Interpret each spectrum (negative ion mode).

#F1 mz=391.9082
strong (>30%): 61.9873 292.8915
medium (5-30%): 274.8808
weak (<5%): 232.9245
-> Likely inorganic or metal-containing ion. (p = 0.80). Eluted at 21.7 min. Energy setting: 30.

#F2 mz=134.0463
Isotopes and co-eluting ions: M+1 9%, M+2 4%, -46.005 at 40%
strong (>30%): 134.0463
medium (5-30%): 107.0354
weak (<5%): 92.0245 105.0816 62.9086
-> Composition C5H4N5-; not identified further. A better scan would help confirm this. (p = 0.95). Eluted at 21.7 min. Energy setting: 30.
Peaks:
  134.0463 = C5H4N5- (precursor)
  107.0354 = C4H3N4- (loss of HCN)
  92.0245 = C4H2N3- (loss of CH2N2)

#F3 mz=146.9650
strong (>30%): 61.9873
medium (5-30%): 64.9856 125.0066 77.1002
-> Likely inorganic or metal-containing ion. (p = 0.65). Eluted at 21.7 min. Energy setting: 30.

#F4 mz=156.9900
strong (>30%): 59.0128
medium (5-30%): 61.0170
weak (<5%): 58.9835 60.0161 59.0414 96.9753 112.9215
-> Mass differences fit H3PO4 to 59.0128. The spectrum may be mixed. Eluted at 21.7 min. Energy setting: 30.

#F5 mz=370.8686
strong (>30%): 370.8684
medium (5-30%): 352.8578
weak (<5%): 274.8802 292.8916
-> Likely inorganic or metal-containing ion. A better scan would help confirm this. (p = 0.78). Eluted at 21.7 min. Energy setting: 30.

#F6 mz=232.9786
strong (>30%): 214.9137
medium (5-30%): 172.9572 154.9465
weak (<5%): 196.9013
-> Likely inorganic or metal-containing ion. (p = 0.80) The spectrum may be mixed. Eluted at 21.7 min. Energy setting: 30.

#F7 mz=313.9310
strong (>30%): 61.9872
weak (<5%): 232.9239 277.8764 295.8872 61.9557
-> Likely inorganic or metal-containing ion. (p = 0.80). Eluted at 21.7 min. Energy setting: 30.

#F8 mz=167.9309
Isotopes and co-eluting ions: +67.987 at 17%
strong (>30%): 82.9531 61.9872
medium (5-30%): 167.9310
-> Likely inorganic or metal-containing ion. A better scan would help confirm this. (p = 0.78). Eluted at 21.7 min. Energy setting: 30.

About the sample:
Sample origin: Mus musculus
Instrument: Thermo Q Exactive HF-X Orbitrap
Preparation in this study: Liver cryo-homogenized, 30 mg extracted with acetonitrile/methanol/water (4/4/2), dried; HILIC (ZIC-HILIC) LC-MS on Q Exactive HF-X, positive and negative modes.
Run details: method: HILIC negative mode; material: Liver; genotype: hepatic Pptc7 knockout; extract: acetonitrile/methanol/water 4/4/2; treatment: fasting 18 h
Project: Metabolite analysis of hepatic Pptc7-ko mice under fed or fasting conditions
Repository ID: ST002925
